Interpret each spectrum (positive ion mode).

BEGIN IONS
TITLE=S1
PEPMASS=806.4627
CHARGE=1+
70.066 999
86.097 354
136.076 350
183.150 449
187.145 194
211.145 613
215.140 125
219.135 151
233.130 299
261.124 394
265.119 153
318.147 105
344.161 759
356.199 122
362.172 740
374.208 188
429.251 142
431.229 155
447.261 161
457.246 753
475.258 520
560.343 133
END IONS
Small ions: 136.076 C8H10NO+, 86.097 C5H12N+, 70.066 C4H8N+. Commonly read as 136.076 (tyrosine immonium), 86.097 (leucine or isoleucine immonium), 70.066 (proline immonium), though other structures fit. No confident formula. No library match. Retention time: 9.1 min.

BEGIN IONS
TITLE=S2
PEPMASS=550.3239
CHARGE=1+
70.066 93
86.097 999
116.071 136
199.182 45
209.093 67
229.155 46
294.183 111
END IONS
Tentative composition C27H44N5O7+. This ion alone may not settle the call. Confidence 0.70. Retention time: 9.1 min.
Peaks: m/z 294.183 C15H24N3O3+ | m/z 229.155 C11H21N2O3+ | m/z 209.093 C10H13N2O3+ | m/z 199.182 C11H23N2O+ | m/z 116.071 C5H10NO2+ | m/z 86.097 C5H12N+ | m/z 70.066 C4H8N+

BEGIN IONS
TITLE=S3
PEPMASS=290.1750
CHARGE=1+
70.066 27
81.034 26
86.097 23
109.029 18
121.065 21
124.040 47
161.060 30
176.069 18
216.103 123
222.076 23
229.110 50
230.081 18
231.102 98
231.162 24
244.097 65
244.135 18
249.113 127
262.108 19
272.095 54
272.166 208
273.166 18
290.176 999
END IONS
Tentative composition C17H24NO3+. Confidence 0.72. Retention time: 9.1 min.
Peaks: m/z 290.176 C17H24NO3+ precursor | m/z 272.166 C17H22NO2+ | m/z 244.135 C15H18NO2+ | m/z 231.162 C15H21NO+• | m/z 231.102 C14H15O3+ | m/z 229.110 C14H15NO2+• | m/z 216.103 C13H14NO2+ | m/z 161.060 C10H9O2+ | m/z 124.040 C6H6NO2+ | m/z 121.065 C8H9O+ | m/z 109.029 C6H5O2+ | m/z 86.097 C5H12N+ | m/z 81.034 C5H5O+ | m/z 70.066 C4H8N+

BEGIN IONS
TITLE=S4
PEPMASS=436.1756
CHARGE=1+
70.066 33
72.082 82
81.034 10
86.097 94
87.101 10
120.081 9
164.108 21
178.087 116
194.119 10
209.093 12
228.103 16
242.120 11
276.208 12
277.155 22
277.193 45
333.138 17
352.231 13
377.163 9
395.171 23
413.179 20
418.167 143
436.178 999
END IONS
Tentative composition C25H26NO6+. Confidence 0.72. Retention time: 9.1 min.
Peaks: m/z 436.178 C25H26NO6+ precursor | m/z 418.167 C25H24NO5+ | m/z 333.138 C21H19NO3+• | m/z 228.103 C14H14NO2+ | m/z 194.119 C11H16NO2+ | m/z 178.087 C10H12NO2+ | m/z 164.108 C10H14NO+ | m/z 120.081 C8H10N+ | m/z 86.097 C5H12N+ | m/z 81.034 C5H5O+ | m/z 72.082 C4H10N+ | m/z 70.066 C4H8N+

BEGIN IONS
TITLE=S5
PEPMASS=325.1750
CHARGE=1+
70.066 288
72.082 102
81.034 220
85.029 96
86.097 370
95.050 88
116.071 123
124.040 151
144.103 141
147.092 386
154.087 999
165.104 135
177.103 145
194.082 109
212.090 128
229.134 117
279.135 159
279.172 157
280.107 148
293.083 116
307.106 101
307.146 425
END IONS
Tentative composition C16H25N2O5+. Confidence 0.51. Retention time: 9.1 min.
Peaks: m/z 279.172 C15H23N2O3+ | m/z 279.135 C14H19N2O4+ | m/z 229.134 C14H17N2O+ | m/z 194.082 C10H12NO3+ | m/z 177.103 C10H13N2O+ | m/z 165.104 C9H13N2O+ | m/z 154.087 C8H12NO2+ | m/z 147.092 C9H11N2+ | m/z 144.103 C7H14NO2+ | m/z 124.040 C6H6NO2+ | m/z 116.071 C5H10NO2+ | m/z 95.050 C6H7O+ | m/z 86.097 C5H12N+ | m/z 85.029 C4H5O2+ | m/z 81.034 C5H5O+ | m/z 72.082 C4H10N+ | m/z 70.066 C4H8N+

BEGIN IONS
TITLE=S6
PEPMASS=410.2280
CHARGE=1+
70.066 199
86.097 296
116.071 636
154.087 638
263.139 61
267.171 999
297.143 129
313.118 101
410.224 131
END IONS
Tentative formulas, best first: C20H32N3O6+ (76% of fragment height). The first would be C20H31N3O6 as [M+H]+. Under C20H32N3O6+: assigned ions: 267.171 C14H23N2O3+, 263.139 C14H19N2O3+, 154.087 C8H12NO2+, 116.071 C5H10NO2+, 86.097 C5H12N+, 70.066 C4H8N+. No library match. Retention time: 9.1 min.

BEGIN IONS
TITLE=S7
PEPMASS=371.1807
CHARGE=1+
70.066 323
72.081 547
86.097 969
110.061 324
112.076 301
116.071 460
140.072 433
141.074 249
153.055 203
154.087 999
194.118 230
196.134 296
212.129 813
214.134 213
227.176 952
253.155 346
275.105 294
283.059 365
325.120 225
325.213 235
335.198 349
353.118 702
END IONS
Tentative composition C17H27N2O7+. This ion alone may not settle the call. Confidence 0.72. Retention time: 9.1 min.
Peaks: m/z 275.105 C14H15N2O4+ | m/z 253.155 C13H21N2O3+ | m/z 227.176 C12H23N2O2+ | m/z 212.129 C11H18NO3+ | m/z 196.134 C11H18NO2+ | m/z 194.118 C11H16NO2+ | m/z 154.087 C8H12NO2+ | m/z 153.055 C8H9O3+ | m/z 140.072 C7H10NO2+ | m/z 116.071 C5H10NO2+ | m/z 112.076 C6H10NO+ | m/z 110.061 C6H8NO+ | m/z 86.097 C5H12N+ | m/z 72.081 C4H10N+ | m/z 70.066 C4H8N+

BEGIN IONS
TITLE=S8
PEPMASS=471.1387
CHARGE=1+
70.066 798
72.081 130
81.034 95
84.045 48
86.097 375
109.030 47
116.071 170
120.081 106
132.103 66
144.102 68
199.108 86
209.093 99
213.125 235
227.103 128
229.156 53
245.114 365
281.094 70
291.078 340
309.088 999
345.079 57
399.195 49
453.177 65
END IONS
Mass differences fit C6H10O5 to 309.088, C6H12O6 to 291.078. Small ions: 144.102 C7H14NO2+, 132.103 C6H14NO2+, 120.081 C8H10N+, 116.071 C5H10NO2+, 86.097 C5H12N+, 81.034 C5H5O+, 72.081 C4H10N+, 70.066 C4H8N+. Commonly read as 86.097 (leucine or isoleucine immonium), 70.066 (proline immonium), though other structures fit. Tentative formulas, best first: C23H23N2O9+ (91% of fragment height). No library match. Retention time: 9.1 min.

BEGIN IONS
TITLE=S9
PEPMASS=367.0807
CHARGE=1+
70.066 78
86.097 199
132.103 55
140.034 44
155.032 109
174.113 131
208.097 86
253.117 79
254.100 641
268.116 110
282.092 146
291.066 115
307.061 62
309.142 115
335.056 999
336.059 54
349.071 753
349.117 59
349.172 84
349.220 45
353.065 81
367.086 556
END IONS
Mass differences fit H2O to 349.071, CH4O to 335.056. Small ions: 132.103 C6H14NO2+, 86.097 C5H12N+, 70.066 C4H8N+. Commonly read as 86.097 (leucine or isoleucine immonium), though other structures fit. No confident formula. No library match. Retention time: 9.1 min.

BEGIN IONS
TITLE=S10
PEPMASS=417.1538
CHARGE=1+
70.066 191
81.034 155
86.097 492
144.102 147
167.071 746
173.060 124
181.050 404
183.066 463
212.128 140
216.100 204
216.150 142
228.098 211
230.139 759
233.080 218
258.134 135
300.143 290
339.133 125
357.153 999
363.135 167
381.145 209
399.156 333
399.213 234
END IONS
Small ions: 144.102 C7H14NO2+, 86.097 C5H12N+, 81.034 C5H5O+, 70.066 C4H8N+. Commonly read as 86.097 (leucine or isoleucine immonium), 70.066 (proline immonium), though other structures fit. No confident formula. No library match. Retention time: 9.1 min.

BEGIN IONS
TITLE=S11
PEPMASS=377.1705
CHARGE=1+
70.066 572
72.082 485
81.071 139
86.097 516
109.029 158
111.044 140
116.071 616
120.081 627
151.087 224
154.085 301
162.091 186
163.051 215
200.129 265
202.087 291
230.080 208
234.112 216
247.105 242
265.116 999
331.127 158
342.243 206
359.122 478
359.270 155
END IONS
Tentative composition C19H25N2O6+. Confidence 0.58. Retention time: 9.1 min.
Peaks: m/z 230.080 C10H14O6+• | m/z 202.087 C12H12NO2+ | m/z 200.129 C10H18NO3+ | m/z 163.051 C8H7N2O2+ | m/z 151.087 C8H11N2O+ | m/z 120.081 C8H10N+ | m/z 116.071 C5H10NO2+ | m/z 111.044 C6H7O2+ | m/z 109.029 C6H5O2+ | m/z 86.097 C5H12N+ | m/z 81.071 C6H9+ | m/z 72.082 C4H10N+ | m/z 70.066 C4H8N+

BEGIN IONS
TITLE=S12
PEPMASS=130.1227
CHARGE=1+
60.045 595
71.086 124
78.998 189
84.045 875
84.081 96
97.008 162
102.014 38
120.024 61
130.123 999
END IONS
Ion C7H16NO+, likely [M+H]+ of C7H15NO; structure open. Retention time: 9.1 min.

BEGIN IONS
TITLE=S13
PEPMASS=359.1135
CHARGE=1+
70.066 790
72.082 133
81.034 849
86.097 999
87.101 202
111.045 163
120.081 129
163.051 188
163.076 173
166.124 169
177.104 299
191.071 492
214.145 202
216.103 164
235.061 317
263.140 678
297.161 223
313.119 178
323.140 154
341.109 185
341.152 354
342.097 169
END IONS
Mass differences fit HCl to 323.140. Small ions: 166.124 C10H16NO+, 120.081 C8H10N+, 111.045 C6H7O2+, 86.097 C5H12N+, 81.034 C5H5O+, 72.082 C4H10N+, 70.066 C4H8N+. Commonly read as 86.097 (leucine or isoleucine immonium), 70.066 (proline immonium), though other structures fit. No confident formula. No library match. Retention time: 9.1 min.

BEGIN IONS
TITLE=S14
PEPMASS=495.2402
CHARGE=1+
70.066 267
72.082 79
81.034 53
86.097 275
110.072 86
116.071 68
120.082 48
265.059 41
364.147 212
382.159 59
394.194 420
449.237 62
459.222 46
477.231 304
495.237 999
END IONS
Mass differences fit H2O to 477.231, 2 H2O to 459.222, CH2O2 to 449.237. Small ions: 120.082 C8H10N+, 116.071 C5H10NO2+, 110.072 C5H8N3+, 86.097 C5H12N+, 81.034 C5H5O+, 72.082 C4H10N+, 70.066 C4H8N+. Commonly read as 110.072 (histidine immonium), 86.097 (leucine or isoleucine immonium), 70.066 (proline immonium), though other structures fit. Tentative formulas, best first: C18H35N6O10+ (100% of fragment height). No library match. Retention time: 9.1 min.

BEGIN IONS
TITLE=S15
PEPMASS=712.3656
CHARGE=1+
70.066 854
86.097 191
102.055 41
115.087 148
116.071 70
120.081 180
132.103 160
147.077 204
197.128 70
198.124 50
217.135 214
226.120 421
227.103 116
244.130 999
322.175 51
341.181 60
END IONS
Small ions: 147.077 C5H11N2O3+, 132.103 C6H14NO2+, 120.081 C8H10N+, 116.071 C5H10NO2+, 115.087 C5H11N2O+, 86.097 C5H12N+, 70.066 C4H8N+. Commonly read as 120.081 (phenylalanine immonium), 86.097 (leucine or isoleucine immonium), 70.066 (proline immonium), though other structures fit. No confident formula. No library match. Retention time: 9.2 min.

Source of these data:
Source given for the study: cereal vinegar sediment (food)
Acquired on: Q Exactive HF-X
Sample metadata: material: cereal vinegar sediment; method: positive mode, HSS T3, Q Exactive HF-X; extract: 80% methanol
Data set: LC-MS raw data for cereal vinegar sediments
